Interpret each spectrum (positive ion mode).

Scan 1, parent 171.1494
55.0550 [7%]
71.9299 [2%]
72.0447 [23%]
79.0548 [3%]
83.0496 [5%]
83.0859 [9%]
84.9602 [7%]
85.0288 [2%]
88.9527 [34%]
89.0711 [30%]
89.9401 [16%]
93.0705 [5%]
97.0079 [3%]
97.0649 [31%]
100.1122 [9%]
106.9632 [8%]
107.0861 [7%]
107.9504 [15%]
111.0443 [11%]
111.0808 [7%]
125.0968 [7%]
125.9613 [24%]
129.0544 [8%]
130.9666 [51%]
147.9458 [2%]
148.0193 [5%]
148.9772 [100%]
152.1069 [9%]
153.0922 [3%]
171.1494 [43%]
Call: Composition C9H19N2O+; not identified further. This scan alone may not settle the call. Much of the strong signal is not assigned to this ion. Retention 1.8 min.

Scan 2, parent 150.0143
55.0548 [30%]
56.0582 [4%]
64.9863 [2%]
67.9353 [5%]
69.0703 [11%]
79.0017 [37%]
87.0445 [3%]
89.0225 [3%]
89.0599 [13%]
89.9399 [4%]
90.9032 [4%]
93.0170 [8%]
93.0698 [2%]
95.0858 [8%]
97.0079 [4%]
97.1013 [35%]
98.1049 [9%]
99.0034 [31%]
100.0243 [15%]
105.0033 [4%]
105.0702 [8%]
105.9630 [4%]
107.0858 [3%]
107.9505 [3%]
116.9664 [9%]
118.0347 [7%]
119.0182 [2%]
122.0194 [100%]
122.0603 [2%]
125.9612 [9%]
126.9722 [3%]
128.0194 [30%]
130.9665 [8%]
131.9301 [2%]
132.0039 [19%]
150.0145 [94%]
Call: Mass differences fit H2O to 132.0039, CO to 122.0194. Retention 1.8 min.

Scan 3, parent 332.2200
69.0341 [3%]
72.0812 [100%] <C4H10N+>
74.0604 [38%] <C3H8NO+>
86.0967 [18%] <C5H12N+>
107.8831 [3%]
128.1072 [34%] <C7H14NO+>
132.1021 [13%] <C6H14NO2+>
138.0917 [5%] <C8H12NO+ (C7H18N2O4 lost)>
155.1185 [3%]
173.1289 [66%] <C8H17N2O2+ (C7H13NO3 lost)>
183.1146 [4%]
187.1448 [6%] <C9H19N2O2+ (C6H11NO3 lost)>
201.1237 [51%] <C9H17N2O3+ (C6H13NO2 lost)>
215.1394 [12%] <C10H19N2O3+ (C5H11NO2 lost)>
233.1499 [43%] <C10H21N2O4+ (C5H9NO lost)>
241.9820 [3%]
244.7249 [3%]
269.0703 [3%]
308.9022 [3%]
Call: Likely formula C15H29N3O5 ([M+H]+, ion C15H30N3O5+). Retention 1.8 min.
Candidates for C15H29N3O5 [M+H]+, with the chance of each: Val-Thr-Leu, CC(C)CC(NC(=O)C(NC(=O)C(N)C(C)C)C(C)O)C(=O)O 16%; Val-Thr-Ile, CCC(C)C(NC(=O)C(NC(=O)C(N)C(C)C)C(C)O)C(=O)O 6%; none of these 78%

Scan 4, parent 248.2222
57.0704 [6%] <C4H9+ (C9H21NO3 lost)>
69.0704 [3%]
84.9597 [2%]
88.0759 [9%] <C4H10NO+ (C9H20O2 lost)>
106.0864 [100%] <C4H12NO2+ (C9H18O lost)>
124.0875 [3%]
230.1185 [3%]
231.0784 [2%]
248.2213 [12%] <C13H30NO3+ (precursor)>
Call: Likely formula C13H29NO3 ([M+H]+, ion C13H30NO3+). Retention 1.8 min.

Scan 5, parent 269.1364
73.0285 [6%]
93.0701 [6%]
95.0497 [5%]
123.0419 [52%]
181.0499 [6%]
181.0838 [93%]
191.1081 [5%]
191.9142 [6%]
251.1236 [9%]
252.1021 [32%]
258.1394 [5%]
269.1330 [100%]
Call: Small ions: 93.0701 C7H9+, 73.0285 C3H5O2+. Retention 1.8 min.

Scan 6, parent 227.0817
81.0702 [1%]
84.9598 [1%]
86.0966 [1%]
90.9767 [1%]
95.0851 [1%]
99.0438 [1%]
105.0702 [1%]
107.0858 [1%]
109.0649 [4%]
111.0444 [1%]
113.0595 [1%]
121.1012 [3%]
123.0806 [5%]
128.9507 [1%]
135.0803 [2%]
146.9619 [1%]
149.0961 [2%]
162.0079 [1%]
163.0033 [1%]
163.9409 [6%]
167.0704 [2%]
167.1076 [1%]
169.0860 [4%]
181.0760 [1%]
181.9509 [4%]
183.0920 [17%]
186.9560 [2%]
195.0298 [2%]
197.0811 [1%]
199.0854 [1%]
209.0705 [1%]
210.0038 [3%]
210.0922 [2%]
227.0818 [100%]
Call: Likely formula C13H10N2O2 ([M+H]+, ion C13H11N2O2+). Retention 1.8 min.

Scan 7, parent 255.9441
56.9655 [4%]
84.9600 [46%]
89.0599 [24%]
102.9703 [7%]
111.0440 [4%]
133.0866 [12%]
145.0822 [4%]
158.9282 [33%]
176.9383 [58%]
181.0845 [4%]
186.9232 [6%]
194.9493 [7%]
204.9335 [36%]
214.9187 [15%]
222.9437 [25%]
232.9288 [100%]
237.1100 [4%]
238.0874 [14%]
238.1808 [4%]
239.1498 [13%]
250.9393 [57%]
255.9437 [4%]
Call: Likely inorganic or metal-containing ion. Retention 1.8 min.

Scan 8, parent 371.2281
87.0446 [3%]
89.0599 [100%] <C4H9O2+ (*CCOCCO)>
90.0633 [2%]
107.0705 [2%]
133.0861 [49%] <C6H13O3+ (*CCOCCOCCO)>
177.1123 [11%] <C8H17O4+ (*CCOCCOCCOCCO)>
Call: [M+H]+ of C16H34O9, probably Octaethylene glycol, OCCOCCOCCOCCOCCOCCOCCOCCO. Retention 1.8 min.
Candidates for C16H34O9 [M+H]+, with the chance of each: Octaethylene glycol, OCCOCCOCCOCCOCCOCCOCCOCCO 73%; none of these 27%

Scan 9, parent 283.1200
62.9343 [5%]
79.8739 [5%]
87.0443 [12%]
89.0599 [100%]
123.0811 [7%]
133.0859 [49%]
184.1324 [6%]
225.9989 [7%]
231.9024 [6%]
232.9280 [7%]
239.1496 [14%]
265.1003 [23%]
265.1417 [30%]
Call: Small ions: 123.0811 C8H11O+, 89.0599 C4H9O2+, 87.0443 C4H7O2+. Retention 1.8 min.

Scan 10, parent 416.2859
87.0438 [11%] <C4H7O2+>
89.0599 [100%] <C4H9O2+>
103.0391 [6%] <C4H7O3+>
133.0862 [77%] <C6H13O3+>
177.1122 [12%] <C8H17O4+>
361.9497 [6%]
371.2295 [46%] <C16H35O9+ (C2H7N lost)>
416.2876 [9%] <C18H42NO9+ (precursor)>
Call: Likely formula C18H38O9 ([M+NH4]+, ion C18H42NO9+). Retention 1.8 min.
Candidates for C18H38O9 [M+NH4]+, with the chance of each: 3,6,9,12,15,18,21,24-octaoxahexacosan-1-ol, CCOCCOCCOCCOCCOCCOCCOCCOCCO 41%; none of these 59%

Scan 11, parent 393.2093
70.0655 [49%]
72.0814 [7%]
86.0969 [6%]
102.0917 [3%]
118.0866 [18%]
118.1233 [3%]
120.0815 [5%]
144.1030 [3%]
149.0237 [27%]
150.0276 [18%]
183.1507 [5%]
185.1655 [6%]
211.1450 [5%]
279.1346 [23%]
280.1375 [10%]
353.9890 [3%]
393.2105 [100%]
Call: Small ions: 144.1030 C7H14NO2+, 120.0815 C8H10N+, 118.1233 C6H16NO+, 118.0866 C5H12NO2+, 102.0917 C5H12NO+, 86.0969 C5H12N+, 72.0814 C4H10N+, 70.0655 C4H8N+. Retention 1.8 min.

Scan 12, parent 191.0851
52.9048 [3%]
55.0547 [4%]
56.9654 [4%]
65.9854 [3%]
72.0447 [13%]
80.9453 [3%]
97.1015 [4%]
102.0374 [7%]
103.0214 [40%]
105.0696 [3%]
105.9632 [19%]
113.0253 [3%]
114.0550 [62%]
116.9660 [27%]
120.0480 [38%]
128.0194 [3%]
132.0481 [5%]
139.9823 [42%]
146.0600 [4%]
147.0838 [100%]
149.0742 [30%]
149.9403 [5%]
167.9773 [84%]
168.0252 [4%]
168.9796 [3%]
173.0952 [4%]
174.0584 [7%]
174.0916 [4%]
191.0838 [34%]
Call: Likely formula C7H14N2O2S ([M+H]+, ion C7H15N2O2S+). Retention 1.8 min.

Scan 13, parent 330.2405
69.0340 [7%] <C4H5O+>
72.0812 [68%] <C4H10N+>
86.0965 [100%] <C5H12N+>
111.0445 [7%] <C6H7O2+>
123.0415 [11%]
124.0869 [37%] <C6H10N3+>
148.0876 [7%] <C8H10N3+ (C8H22O4 lost)>
165.1135 [30%]
166.0980 [9%] <C8H12N3O+ (C8H20O3 lost)>
185.1651 [81%] <C10H21N2O+ (C6H11NO3 lost)>
197.0788 [39%]
198.0822 [11%]
207.1236 [50%]
213.1597 [46%] <C11H21N2O2+ (C5H11NO2 lost)>
230.1397 [16%] <C11H20NO4+ (C5H12N2 lost)>
231.1387 [8%]
231.1721 [7%]
Call: Ion formula probably C16H32N3O4+. This scan alone may not settle the call. Retention 1.8 min.
Candidates for C16H31N3O4 [M+H]+, with the chance of each: Leu-Val-Val, CC(C)CC(N)C(=O)NC(C(=O)NC(C(=O)O)C(C)C)C(C)C 13%; Ile-Val-Val, CCC(C)C(N)C(=O)NC(C(=O)NC(C(=O)O)C(C)C)C(C)C 10%; Val-Ile-Val, CCC(C)C(NC(=O)C(N)C(C)C)C(=O)NC(C(=O)O)C(C)C 5%; none of these 72%

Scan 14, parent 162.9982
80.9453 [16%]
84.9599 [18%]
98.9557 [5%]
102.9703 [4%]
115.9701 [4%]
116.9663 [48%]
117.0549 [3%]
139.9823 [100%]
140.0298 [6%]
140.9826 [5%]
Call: Likely inorganic or metal-containing ion. This scan alone may not settle the call. Retention 1.8 min.

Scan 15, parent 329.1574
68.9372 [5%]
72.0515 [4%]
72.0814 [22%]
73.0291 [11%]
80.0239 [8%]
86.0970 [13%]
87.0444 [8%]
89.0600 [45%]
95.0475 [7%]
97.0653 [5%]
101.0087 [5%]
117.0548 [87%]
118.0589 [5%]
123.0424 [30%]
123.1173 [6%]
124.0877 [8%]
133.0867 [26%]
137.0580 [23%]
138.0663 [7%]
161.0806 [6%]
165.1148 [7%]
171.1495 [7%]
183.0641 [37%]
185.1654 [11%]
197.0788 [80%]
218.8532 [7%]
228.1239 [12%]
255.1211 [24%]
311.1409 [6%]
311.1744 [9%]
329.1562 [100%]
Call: Small ions: 133.0867 C6H13O3+, 123.1173 C9H15+, 117.0548 C5H9O3+, 97.0653 C6H9O+, 89.0600 C4H9O2+, 87.0444 C4H7O2+, 86.0970 C5H12N+, 80.0239 C3H2N3+, 73.0291 C3H5O2+, 72.0814 C4H10N+. Retention 1.8 min.

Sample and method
Source given for the study: environmental samples
Mass spectrometer: Q Exactive
Preparation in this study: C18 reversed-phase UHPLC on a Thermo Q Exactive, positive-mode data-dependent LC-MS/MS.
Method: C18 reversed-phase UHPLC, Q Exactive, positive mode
Title: EMP 500 Metabolomics
MassIVE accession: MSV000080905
